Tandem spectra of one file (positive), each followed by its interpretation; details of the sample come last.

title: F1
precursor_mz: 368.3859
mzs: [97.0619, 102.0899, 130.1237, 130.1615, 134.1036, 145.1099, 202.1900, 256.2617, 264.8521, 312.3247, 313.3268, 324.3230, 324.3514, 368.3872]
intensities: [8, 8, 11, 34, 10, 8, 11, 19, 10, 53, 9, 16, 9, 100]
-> Ion formula probably C24H50NO+. A better scan would help confirm this. It comes off at 11.0 min.

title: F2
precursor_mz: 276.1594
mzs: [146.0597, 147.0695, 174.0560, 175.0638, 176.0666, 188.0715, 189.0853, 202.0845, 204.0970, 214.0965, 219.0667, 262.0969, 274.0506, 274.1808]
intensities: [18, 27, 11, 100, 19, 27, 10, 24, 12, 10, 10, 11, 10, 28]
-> C16H22NO3+; most likely C16H21NO3 as [M+H]+. No structure assigned. It comes off at 11.0 min.

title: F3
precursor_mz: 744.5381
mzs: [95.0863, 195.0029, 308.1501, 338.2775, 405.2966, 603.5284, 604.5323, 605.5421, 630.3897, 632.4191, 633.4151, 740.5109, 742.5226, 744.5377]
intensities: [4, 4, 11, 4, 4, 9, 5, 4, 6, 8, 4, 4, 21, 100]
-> Small ions: 95.0863 C7H11+. No formula scored well. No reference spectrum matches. It comes off at 11.0 min.

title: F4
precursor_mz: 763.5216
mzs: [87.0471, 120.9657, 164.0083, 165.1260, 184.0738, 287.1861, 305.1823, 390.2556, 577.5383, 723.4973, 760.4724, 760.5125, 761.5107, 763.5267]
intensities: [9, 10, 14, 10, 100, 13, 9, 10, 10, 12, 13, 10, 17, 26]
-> A weak lead: PS 33:2, C39H72NO10P, [M+NH4]+. A better scan would help confirm this. Estimated probability 0.70. It comes off at 11.1 min.
Peak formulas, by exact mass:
  m/z 165.1260 C11H17O+
  m/z 184.0738 C5H15NO4P+
  m/z 723.4973 C36H72N2O10P+ (C3H4 lost)
  m/z 763.5267 C39H76N2O10P+ (precursor)

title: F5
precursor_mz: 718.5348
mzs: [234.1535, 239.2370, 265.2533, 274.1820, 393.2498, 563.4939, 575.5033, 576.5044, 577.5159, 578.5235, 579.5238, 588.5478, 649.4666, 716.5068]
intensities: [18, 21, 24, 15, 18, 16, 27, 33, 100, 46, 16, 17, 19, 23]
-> Ion formula probably C39H77NO8P+. Estimated probability 0.64. It comes off at 11.1 min.
Peak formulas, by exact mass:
  m/z 239.2370 C16H31O+
  m/z 265.2533 C18H33O+
  m/z 274.1820 C17H24NO2+
  m/z 575.5033 C37H67O4+ (C2H10NO4P lost)
  m/z 577.5159 C37H69O4+ (C2H8NO4P lost)
  m/z 578.5235 C33H73NO4P+ (C6H4O4 lost)
  m/z 588.5478 C35H75NO3P+ (C4H2O5 lost)

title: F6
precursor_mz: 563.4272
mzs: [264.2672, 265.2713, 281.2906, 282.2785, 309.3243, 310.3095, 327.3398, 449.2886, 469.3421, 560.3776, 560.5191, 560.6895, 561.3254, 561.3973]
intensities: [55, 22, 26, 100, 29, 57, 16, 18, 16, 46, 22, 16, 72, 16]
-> A weak lead: HexCer 23:1;O2, C29H55NO8, [M+NH4]+. It comes off at 11.2 min.

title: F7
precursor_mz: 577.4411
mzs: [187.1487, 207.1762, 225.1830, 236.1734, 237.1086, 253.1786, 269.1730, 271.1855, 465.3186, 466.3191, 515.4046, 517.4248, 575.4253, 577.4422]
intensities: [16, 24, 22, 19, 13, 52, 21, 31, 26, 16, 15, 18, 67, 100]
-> Ion formula probably C35H61O6+. A better scan would help confirm this. It comes off at 11.4 min.

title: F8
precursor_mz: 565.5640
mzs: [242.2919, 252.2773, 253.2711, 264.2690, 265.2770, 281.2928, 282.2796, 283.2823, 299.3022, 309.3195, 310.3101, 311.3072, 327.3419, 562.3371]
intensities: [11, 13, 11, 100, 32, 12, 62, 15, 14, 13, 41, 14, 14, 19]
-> Ion formula probably C36H73N2O2+. A better scan would help confirm this. Estimated probability 0.81. It comes off at 11.6 min.
Peak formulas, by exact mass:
  m/z 264.2690 C18H34N+
  m/z 281.2928 C18H37N2+
  m/z 282.2796 C18H36NO+
  m/z 310.3101 C20H40NO+
  m/z 311.3072 C19H39N2O+

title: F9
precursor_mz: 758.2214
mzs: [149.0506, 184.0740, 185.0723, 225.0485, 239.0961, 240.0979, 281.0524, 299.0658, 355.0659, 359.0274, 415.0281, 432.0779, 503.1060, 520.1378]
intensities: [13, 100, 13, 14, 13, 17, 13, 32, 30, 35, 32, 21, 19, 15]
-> Reads as siloxane background ion. A better scan would help confirm this. Estimated probability 0.93. It comes off at 11.6 min.

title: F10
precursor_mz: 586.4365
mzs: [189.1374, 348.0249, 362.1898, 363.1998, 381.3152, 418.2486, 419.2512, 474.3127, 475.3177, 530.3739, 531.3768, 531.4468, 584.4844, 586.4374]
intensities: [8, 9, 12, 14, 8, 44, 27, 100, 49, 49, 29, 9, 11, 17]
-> Ion formula probably C38H56N3O2+. Estimated probability 0.54. It comes off at 11.7 min.
Peak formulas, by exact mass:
  m/z 189.1374 C12H17N2+
  m/z 381.3152 C27H41O+
  m/z 418.2486 C26H32N3O2+ (C12H24 lost)
  m/z 474.3127 C30H40N3O2+ (C8H16 lost)
  m/z 530.3739 C34H48N3O2+ (C4H8 lost)
  m/z 586.4374 C38H56N3O2+ (precursor)

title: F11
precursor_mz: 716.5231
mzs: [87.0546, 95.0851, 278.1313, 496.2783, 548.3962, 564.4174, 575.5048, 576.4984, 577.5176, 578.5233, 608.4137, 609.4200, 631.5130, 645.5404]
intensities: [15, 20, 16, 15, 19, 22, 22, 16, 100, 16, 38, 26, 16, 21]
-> Likely the lipid PE 34:2 (C39H74NO8P, [M+H]+). It comes off at 11.9 min.

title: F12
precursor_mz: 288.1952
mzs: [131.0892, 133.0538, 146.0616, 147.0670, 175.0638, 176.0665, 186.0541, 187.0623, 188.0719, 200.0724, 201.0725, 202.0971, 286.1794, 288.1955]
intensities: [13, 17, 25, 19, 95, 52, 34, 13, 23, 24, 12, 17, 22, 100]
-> Ion formula probably C18H26NO2+. It comes off at 12.0 min.

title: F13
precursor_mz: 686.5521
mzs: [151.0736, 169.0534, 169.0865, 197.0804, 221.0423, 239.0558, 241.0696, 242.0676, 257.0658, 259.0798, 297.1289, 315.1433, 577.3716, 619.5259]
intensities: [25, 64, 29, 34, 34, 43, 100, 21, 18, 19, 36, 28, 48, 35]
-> Ion formula probably C39H76NO8+. A better scan would help confirm this. It comes off at 12.3 min.

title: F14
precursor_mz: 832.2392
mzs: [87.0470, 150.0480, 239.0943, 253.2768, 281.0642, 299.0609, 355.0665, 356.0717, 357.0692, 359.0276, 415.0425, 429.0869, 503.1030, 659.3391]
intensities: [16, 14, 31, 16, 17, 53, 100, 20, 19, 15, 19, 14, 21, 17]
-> Reads as siloxane background ion. A better scan would help confirm this. Estimated probability 0.92. It comes off at 12.4 min.

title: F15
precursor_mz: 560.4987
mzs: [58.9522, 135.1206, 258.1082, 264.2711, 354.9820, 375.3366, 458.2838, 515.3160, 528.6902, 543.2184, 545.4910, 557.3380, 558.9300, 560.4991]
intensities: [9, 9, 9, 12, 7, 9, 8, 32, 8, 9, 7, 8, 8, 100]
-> Ion formula C34H67NNaO3+; adduct and structure open. This ion alone may not settle the call. It comes off at 12.6 min.

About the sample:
Organism listed for the study: Homo sapiens
Acquired on: maXis
Preparation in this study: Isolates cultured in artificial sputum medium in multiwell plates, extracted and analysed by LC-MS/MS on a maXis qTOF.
Medium: artificial sputum medium
Material: culture
Study: CF Strains ASM Media
Keywords: Cystic Fibrosis, isolates, pathogen
